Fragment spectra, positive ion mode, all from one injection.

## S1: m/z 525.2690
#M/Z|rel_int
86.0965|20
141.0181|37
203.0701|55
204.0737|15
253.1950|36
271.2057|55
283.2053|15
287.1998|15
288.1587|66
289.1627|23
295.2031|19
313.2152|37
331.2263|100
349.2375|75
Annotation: Neutral losses: C6H8O6 to 349.2375. By mass alone: 86.0965 C5H12N+. Commonly read as 86.0965 (leucine or isoleucine immonium), though other structures fit. RT 3.7 min.

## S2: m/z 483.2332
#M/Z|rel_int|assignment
83.0856|2|
122.0963|22|C8H12N+
126.0913|4|
147.0437|2|
151.0752|2|
164.1069|12|C10H14NO+
182.1175|100|C10H16NO2+
183.1211|3|
247.1803|21|C15H23N2O+
289.1073|2|
289.1903|3|
303.0530|3|
307.2011|40|C17H27N2O3+
308.2050|3|
Annotation: Best ion formula, uncertain: C23H35N2O9+. Another ion of the same compound would help confirm this. Estimated probability 0.60. RT 3.7 min.

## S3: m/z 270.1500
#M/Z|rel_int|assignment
79.0545|11|C6H7+
81.0700|18|C6H9+
91.0542|26|C7H7+
93.0700|13|C7H9+
105.0698|41|C8H9+
119.0855|26|C9H11+
129.0547|14|
131.0857|12|C10H11+
133.1011|100|C10H13+
147.1168|35|C11H15+
175.1119|26|C12H15O+
193.1223|19|C12H17O2+
217.1226|13|C14H17O2+
235.1326|12|
Annotation: Best ion formula, uncertain: C17H20NO2+. Another ion of the same compound would help confirm this. Estimated probability 0.68. RT 3.9 min.

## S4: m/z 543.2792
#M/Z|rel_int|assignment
85.0284|6|C4H5O2+
141.0181|36|C6H5O4+
149.1324|8|C11H17+
159.0287|8|C6H7O5+
161.0961|11|C11H13O+
175.1116|7|C12H15O+
253.1948|29|C19H25+
271.2052|62|C19H27O+
283.2049|12|C20H27O+
295.2047|13|C21H27O+
313.2153|32|C21H29O2+
331.2263|100|C21H31O3+
332.2297|9|
349.2375|9|C21H33O4+
Annotation: Tentatively Cortolone-3-glucuronide, CC12CC(OC3OC(C(=O)O)C(O)C(O)C3O)CCC1CCC1C2C(=O)CC2(C)C1CCC2(O)C(O)CO or a related isomer (C27H42O11, [M+H]+). Likely class: Steroids and steroid derivatives. Estimated probability 0.50. RT 3.7 min.
Candidates for C27H42O11 [M+H]+, with the chance of each: CC12CCC(OC3OC(C(=O)O)C(O)C(O)C3O)CC1CCC1C2C(=O)CC2(C)C1CCC2(O)C(O)CO, p=0.16 | Cortolone-3-glucuronide, CC12CC(OC3OC(C(=O)O)C(O)C(O)C3O)CCC1CCC1C2C(=O)CC2(C)C1CCC2(O)C(O)CO, p=0.07 | CC12CCC(O)CC1CCC1C2C(O)CC2(C)C1CCC2(O)C(=O)COC1OC(C(=O)O)C(O)C(O)C1O, p=0.04 | not listed, p=0.73

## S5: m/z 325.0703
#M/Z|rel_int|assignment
61.0110|4|
76.0217|11|C2H6NS+
84.0444|7|C4H6NO+
88.0393|15|C3H6NO2+
89.0419|4|
103.0575|71|C5H11S+
114.0371|3|
118.0320|9|C4H8NOS+
122.0269|100|C3H8NO2S+
130.0498|34|C5H8NO3+
146.0270|8|C5H8NO2S+
148.0248|7|C5H10NS2+
164.0376|38|C5H10NO3S+
196.0281|16|C6H14NS3+
Annotation: Tentatively CSCCCCNC(=S)SCC(NC(C)=O)C(=O)O (C11H20N2O3S3, [M+H]+). Likely class: Carboxylic acids and derivatives. Estimated probability 0.64. RT 3.8 min.
Candidates for C11H20N2O3S3 [M+H]+, with the chance of each: CSCCCCNC(=S)SCC(NC(C)=O)C(=O)O, p=0.64 | not listed, p=0.36

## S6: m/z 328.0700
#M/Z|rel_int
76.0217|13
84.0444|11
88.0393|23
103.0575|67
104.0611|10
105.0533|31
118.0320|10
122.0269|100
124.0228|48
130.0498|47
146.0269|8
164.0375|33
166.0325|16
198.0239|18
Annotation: By mass alone: 130.0498 C5H8NO3+, 88.0393 C3H6NO2+, 84.0444 C4H6NO+. RT 3.8 min.

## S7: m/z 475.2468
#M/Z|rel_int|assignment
60.0812|17|C3H10N+
67.0545|5|C5H7+
81.0700|9|C6H9+
85.0285|100|C4H5O2+
109.1012|6|C8H13+
122.0269|21|C3H8NO2S+
123.1168|9|C9H15+
130.0862|15|C6H12NO2+
144.1019|10|C7H14NO2+
151.1117|14|C10H15O+
164.0376|13|C5H10NO3S+
169.1223|14|C10H17O2+
253.1432|34|C14H21O4+
475.2469|64|C22H39N2O7S+ (precursor)
Annotation: C22H39N2O7S+; most likely C22H38N2O7S as [M+H]+. No structure assigned. Estimated probability 0.79. RT 3.8 min.
Candidates for C22H38N2O7S [M+H]+, with the chance of each: CCCCCC=CC(CC(=O)OC(CC(=O)[O-])C[N+](C)(C)C)SCC(NC(C)=O)C(=O)O (in silico), p=0.15 | not listed, p=0.85

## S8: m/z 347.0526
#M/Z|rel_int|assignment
81.0700|3|
84.0807|3|
85.0285|4|
95.0855|3|
103.0575|6|C5H11S+
130.0496|5|C5H8NO3+
142.0659|3|
152.0317|100|C5H7NNaO3+
153.0355|3|
185.0702|4|C11H9N2O+
186.0194|29|
287.0316|3|
287.1381|3|
347.0526|30|C11H20N2NaO3S3+ (precursor)
Annotation: Tentatively CSCCCCNC(=S)SCC(NC(C)=O)C(=O)O (C11H20N2O3S3, [M+Na]+). Estimated probability 0.52. RT 3.8 min.
Candidates for C11H20N2O3S3 [M+Na]+, with the chance of each: CSCCCCNC(=S)SCC(NC(C)=O)C(=O)O, p=0.52 | not listed, p=0.48

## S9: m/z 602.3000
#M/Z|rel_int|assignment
61.0400|7|
84.0445|12|C4H6NO+
98.0600|5|C5H8NO+
126.0549|48|C6H8NO2+
133.1011|11|C10H13+
138.0549|100|C7H8NO2+
144.0654|20|C6H10NO3+
168.0654|37|C8H10NO3+
186.0760|33|C8H12NO4+
204.0866|69|C8H14NO5+
271.2053|5|C19H27O+
283.2412|6|C21H31+
331.2263|10|C21H31O3+
347.2216|6|C21H31O4+
Annotation: Best ion formula, uncertain: C29H48NO10S+. Estimated probability 0.61. RT 3.7 min.

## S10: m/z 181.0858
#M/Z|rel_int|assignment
56.9652|5|
93.0698|7|C7H9+
105.0335|100|C7H5O+
106.0369|14|
107.0855|7|C8H11+
116.9971|9|
121.0648|13|C8H9O+
121.1012|9|
125.0597|8|C7H9O2+
135.0077|15|
135.0554|7|
135.0804|33|C9H11O+
135.1166|7|
181.0861|8|C10H13O3+ (precursor)
Annotation: C10H13O3+; most likely C10H12O3 as [M+H]+. No structure assigned. Estimated probability 0.83. RT 3.7 min.

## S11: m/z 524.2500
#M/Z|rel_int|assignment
56.0499|2|
84.0808|40|C5H10N+
100.0756|4|
102.0912|93|C5H12NO+
103.0944|2|
123.0439|9|C7H7O2+
149.0597|3|
163.0753|2|
226.1801|5|C13H24NO2+
229.1223|2|
238.1799|4|C14H24NO2+
330.2060|4|C20H28NO3+
348.2169|100|C20H30NO4+
349.2212|9|
Annotation: C26H38NO10+; most likely C26H37NO10 as [M+H]+. No structure assigned. Estimated probability 0.73. RT 3.9 min.

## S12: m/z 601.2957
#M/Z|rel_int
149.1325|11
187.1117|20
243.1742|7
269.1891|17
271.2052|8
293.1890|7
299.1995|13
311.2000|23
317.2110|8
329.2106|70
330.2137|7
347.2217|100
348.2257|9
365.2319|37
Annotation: Candidate ion formulas, none certain: C28H45N2O12+ 0.47. By mass alone: 149.1325 C11H17+. RT 3.8 min.

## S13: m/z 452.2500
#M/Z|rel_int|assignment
61.0400|27|
81.0699|32|C6H9+
95.0854|42|C7H11+
99.0803|27|C6H11O+
113.0961|27|C7H13O+
137.1324|45|C10H17+
139.1114|26|C9H15O+
161.1322|38|C12H17+
179.1428|43|C12H19O+
197.1534|39|C12H21O2+
205.1583|28|C14H21O+
223.1693|100|C14H23O2+
241.1794|29|C14H25O3+
277.1424|27|
Annotation: Best ion formula, uncertain: C20H38NO10+. This scan alone may not settle the call. Estimated probability 0.71. RT 3.9 min.

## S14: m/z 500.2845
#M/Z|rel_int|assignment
97.0647|9|C6H9O+
141.0181|26|C6H5O4+
149.0961|13|C10H13O+
171.1167|13|C13H15+
175.1480|8|C13H19+
197.1323|8|C15H17+
211.1478|7|C16H19+
213.1637|14|C16H21+
245.1535|7|C16H21O2+
253.1947|60|C19H25+
271.2052|100|C19H27O+
272.2084|10|
289.2153|22|C19H29O2+
447.2372|12|C25H35O7+
Annotation: Tentatively 11-beta-hydroxyandrosterone-3-glucuronide, CC12CC(O)C3C(CCC4CC(OC5OC(C(=O)O)C(O)C(O)C5O)CCC43C)C1CCC2=O or a related isomer (C25H38O9, [M+NH4]+). Likely class: Steroids and steroid derivatives. Estimated probability 0.51. RT 3.8 min.
Candidates for C25H38O9 [M+NH4]+, with the chance of each: 11-beta-hydroxyandrosterone-3-glucuronide, CC12CC(O)C3C(CCC4CC(OC5OC(C(=O)O)C(O)C(O)C5O)CCC43C)C1CCC2=O, p=0.41 | CC12CCC3C(CCC4CC(OC5OC(C(=O)O)C(O)C(O)C5O)CC(O)C43C)C1CCC2=O, p=0.07 | not listed, p=0.52

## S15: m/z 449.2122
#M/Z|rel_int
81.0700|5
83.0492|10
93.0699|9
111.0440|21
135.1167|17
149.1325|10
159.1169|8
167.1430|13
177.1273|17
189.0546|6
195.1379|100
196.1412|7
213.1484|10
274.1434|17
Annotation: Candidate ion formulas, none certain: C19H33N2O10+ 0.78. Under C19H33N2O10+: assigned ions: 274.1434 C16H20NO3+, 213.1484 C12H21O3+, 195.1379 C12H19O2+, 189.0546 C11H9O3+, 177.1273 C12H17O+, 167.1430 C11H19O+, 159.1169 C12H15+, 149.1325 C11H17+, 135.1167 C10H15+, 111.0440 C6H7O2+, 93.0699 C7H9+, 83.0492 C5H7O+, 81.0700 C6H9+. RT 3.7 min.

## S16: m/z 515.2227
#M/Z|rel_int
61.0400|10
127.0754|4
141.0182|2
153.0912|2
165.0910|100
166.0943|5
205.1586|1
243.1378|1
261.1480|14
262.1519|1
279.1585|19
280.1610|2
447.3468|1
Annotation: Candidate ion formulas, none certain: C23H35N2O11+ 0.66. Under C23H35N2O11+: fragments: 279.1585 C16H23O4+, 261.1480 C16H21O3+, 165.0910 C10H13O2+. RT 3.6 min.

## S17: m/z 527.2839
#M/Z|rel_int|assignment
95.0854|6|C7H11+
109.1011|10|C8H13+
141.0180|23|C6H5O4+
187.1116|100|C13H15O+
188.1149|23|
231.1741|7|C16H23O+
269.1895|48|C19H25O+
270.1929|20|
279.2090|7|
297.2205|9|C21H29O+
315.2314|15|C21H31O2+
333.2420|62|C21H33O3+
334.2466|6|
351.2533|9|C21H35O4+
Annotation: C27H43O10+; most likely C27H42O10 as [M+H]+. No structure assigned. Likely class: Steroids and steroid derivatives. Estimated probability 0.77. RT 3.8 min.

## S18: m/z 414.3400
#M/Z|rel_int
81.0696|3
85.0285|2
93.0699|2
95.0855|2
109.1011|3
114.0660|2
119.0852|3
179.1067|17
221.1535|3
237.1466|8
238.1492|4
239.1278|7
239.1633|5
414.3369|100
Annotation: By mass alone: 119.0852 C9H11+, 114.0660 C4H8N3O+, 109.1011 C8H13+, 95.0855 C7H11+, 93.0699 C7H9+, 85.0285 C4H5O2+, 81.0696 C6H9+. RT 3.9 min.

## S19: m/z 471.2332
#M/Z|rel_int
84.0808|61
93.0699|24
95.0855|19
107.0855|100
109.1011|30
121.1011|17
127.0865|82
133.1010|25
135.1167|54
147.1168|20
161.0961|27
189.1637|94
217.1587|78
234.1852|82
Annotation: Candidate ion formulas, none certain: C22H35N2O9+ 0.66. Under C22H35N2O9+: fragment formulas: 234.1852 C15H24NO+, 217.1587 C15H21O+, 189.1637 C14H21+, 161.0961 C11H13O+, 147.1168 C11H15+, 135.1167 C10H15+, 133.1010 C10H13+, 127.0865 C6H11N2O+, 121.1011 C9H13+, 109.1011 C8H13+, 107.0855 C8H11+, 95.0855 C7H11+, 93.0699 C7H9+, 84.0808 C5H10N+. RT 3.9 min.

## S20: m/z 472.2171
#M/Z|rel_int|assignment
85.0284|1|
127.0753|3|
141.0181|7|C6H5O4+
153.0911|2|
155.0340|1|
165.0910|100|C10H13O2+
166.0943|4|
217.1223|3|
243.1374|1|
261.1481|14|C16H21O3+
279.1584|18|C16H23O4+
280.1617|1|
295.1870|3|
447.3459|1|
Annotation: [M+NH4]+ of C22H30O10; probably alpha-CEHC glucuronide, Cc1c(C)c2c(c(C)c1OC1OC(C(=O)O)C(O)C(O)C1O)CCC(C)(CCC(=O)O)O2 or a near isomer. Likely class: Organooxygen compounds. Estimated probability 0.86. RT 3.6 min.
Candidates for C22H30O10 [M+NH4]+, with the chance of each: alpha-CEHC glucuronide, Cc1c(C)c2c(c(C)c1OC1OC(C(=O)O)C(O)C(O)C1O)CCC(C)(CCC(=O)O)O2, p=0.36 | not listed, p=0.64

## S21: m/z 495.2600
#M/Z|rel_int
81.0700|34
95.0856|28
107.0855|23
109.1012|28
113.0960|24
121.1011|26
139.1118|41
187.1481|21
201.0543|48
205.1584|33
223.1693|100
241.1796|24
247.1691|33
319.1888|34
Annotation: Candidate ion formulas, none certain: C27H35N4O5+ 0.22; C26H39O9+ 0.15. By mass alone: 139.1118 C9H15O+, 121.1011 C9H13+, 113.0960 C7H13O+, 109.1012 C8H13+, 107.0855 C8H11+, 95.0856 C7H11+, 81.0700 C6H9+. RT 3.8 min.

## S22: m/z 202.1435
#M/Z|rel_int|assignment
97.1011|1|
114.1276|100|C7H16N+
115.1310|2|
156.1383|13|C9H18NO+
160.1332|16|C8H18NO2+
Annotation: Likely N-Acetylaminooctanoic acid, CCCCCCC(NC(C)=O)C(=O)O (C10H19NO3, [M+H]+). Likely class: Carboxylic acids and derivatives. Estimated probability 0.73. RT 3.8 min.
Candidates for C10H19NO3 [M+H]+, with the chance of each: N-Acetylaminooctanoic acid, CCCCCCC(NC(C)=O)C(=O)O, p=0.73 | not listed, p=0.27

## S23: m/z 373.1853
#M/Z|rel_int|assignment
81.0700|29|C6H9+
85.0284|100|C4H5O2+
95.0854|23|C7H11+
121.1010|20|C9H13+
137.0598|21|C8H9O2+
147.1168|22|C11H15+
171.1167|47|C13H15+
189.1271|28|C13H17O+
193.1221|20|C12H17O2+
199.1116|26|C14H15O+
217.1223|85|
235.1327|49|C14H19O3+
253.1431|35|C14H21O4+
355.2628|46|
Annotation: C18H29O8+; most likely C18H28O8 as [M+H]+. No structure assigned. Estimated probability 0.83. RT 3.9 min.

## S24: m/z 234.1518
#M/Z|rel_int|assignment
61.0111|18|C2H5S+
69.0702|21|C5H9+
81.0700|35|C6H9+
93.0699|27|C7H9+
95.0855|19|C7H11+
109.1012|22|C8H13+
121.1012|33|C9H13+
133.1011|21|C10H13+
139.1117|100|C9H15O+
145.1012|23|
157.1223|22|C9H17O2+
187.1480|70|
188.1514|19|
217.1257|92|C11H21O2S+
Annotation: Best ion formula, uncertain: C11H24NO2S+. Estimated probability 0.56. RT 3.7 min.

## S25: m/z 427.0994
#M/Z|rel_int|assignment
85.0284|1|
181.0107|5|C6H6NaO5+
199.0212|18|C6H8NaO6+
233.1902|2|
251.0677|100|C14H12NaO3+
251.1636|1|
251.1989|2|
252.0707|7|
269.0784|1|
427.1000|17|C20H20NaO9+ (precursor)
Annotation: Tentatively Resveratrol-3-O-glucuronide, O=C(O)C1OC(Oc2cc(O)cc(C=Cc3ccc(O)cc3)c2)C(O)C(O)C1O or a related isomer (C20H20O9, [M+Na]+). Estimated probability 0.52. RT 3.7 min.
Candidates for C20H20O9 [M+Na]+, with the chance of each: Resveratrol-3-O-glucuronide, O=C(O)C1OC(Oc2cc(O)cc(C=Cc3ccc(O)cc3)c2)C(O)C(O)C1O, p=0.52 | Resveratrol 4'-O-glucuronide, O=C(O)C1OC(Oc2ccc(C=Cc3cc(O)cc(O)c3)cc2)C(O)C(O)C1O, p=0.17 | not listed, p=0.31

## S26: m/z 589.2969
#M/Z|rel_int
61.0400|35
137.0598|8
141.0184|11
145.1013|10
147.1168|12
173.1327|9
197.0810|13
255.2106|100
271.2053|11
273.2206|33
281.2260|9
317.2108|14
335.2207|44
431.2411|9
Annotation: Candidate ion formulas, none certain: C27H45N2O12+ 0.20. By mass alone: 173.1327 C13H17+, 147.1168 C11H15+, 145.1013 C11H13+, 141.0184 C6H5O4+. RT 3.7 min.

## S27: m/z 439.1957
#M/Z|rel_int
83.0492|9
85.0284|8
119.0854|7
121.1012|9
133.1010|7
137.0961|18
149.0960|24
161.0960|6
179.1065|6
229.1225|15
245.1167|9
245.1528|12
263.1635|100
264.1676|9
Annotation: Candidate ion formulas, none certain: C22H31O9+ 0.87. Top candidate: [M+H]+ of C22H30O9. Under C22H31O9+: assigned ions: 263.1635 C16H23O3+, 245.1528 C16H21O2+, 245.1167 C15H17O3+, 229.1225 C15H17O2+, 179.1065 C11H15O2+, 161.0960 C11H13O+, 149.0960 C10H13O+, 137.0961 C9H13O+, 133.1010 C10H13+, 121.1012 C9H13+, 119.0854 C9H11+, 85.0284 C4H5O2+, 83.0492 C5H7O+. Neutral losses: C6H8O6 to 263.1635. RT 3.9 min.

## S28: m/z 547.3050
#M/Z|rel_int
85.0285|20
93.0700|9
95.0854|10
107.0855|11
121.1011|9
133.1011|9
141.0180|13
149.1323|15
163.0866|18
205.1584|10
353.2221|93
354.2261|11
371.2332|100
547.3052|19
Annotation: By mass alone: 149.1323 C11H17+, 133.1011 C10H13+, 121.1011 C9H13+, 107.0855 C8H11+, 95.0854 C7H11+, 93.0700 C7H9+, 85.0285 C4H5O2+. RT 3.9 min.

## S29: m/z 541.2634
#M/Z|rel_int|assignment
141.0180|7|C6H5O4+
149.1325|16|C11H17+
225.1635|8|C17H21+
243.1736|7|C17H23O+
269.1893|13|C19H25O+
271.2048|9|C19H27O+
293.1891|8|C21H25O+
299.1998|13|C20H27O2+
311.1996|26|C21H27O2+
329.2105|82|C21H29O3+
330.2138|8|
347.2217|100|C21H31O4+
348.2249|10|
365.2323|12|C21H33O5+
Annotation: Tentatively CC12CCC(OC3OC(C(=O)O)C(O)C(O)C3O)CC1CCC1C2C(=O)CC2(C)C1CCC2(O)C(=O)CO or a related isomer (C27H40O11, [M+H]+). Likely class: Steroids and steroid derivatives. Estimated probability 0.52. RT 3.8 min.
Candidates for C27H40O11 [M+H]+, with the chance of each: CC12CCC(OC3OC(C(=O)O)C(O)C(O)C3O)CC1CCC1C2C(=O)CC2(C)C1CCC2(O)C(=O)CO, p=0.33 | CC12CCC(O)CC1CCC1C2C(=O)CC2(C)C1CCC2(O)C(=O)COC1OC(C(=O)O)C(O)C(O)C1O, p=0.23 | not listed, p=0.44

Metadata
Organism or sample type: Homo sapiens
MS platform: Q Exactive
Preparation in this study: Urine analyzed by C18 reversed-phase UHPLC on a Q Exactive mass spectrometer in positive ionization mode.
Method: C18 RP-UHPLC positive mode, Q Exactive
Clinical group: healthy
Material: urine
Project: SEED Grants - - Urine
Keywords: GNPS, Urine, SEED Grants, Metabolomics
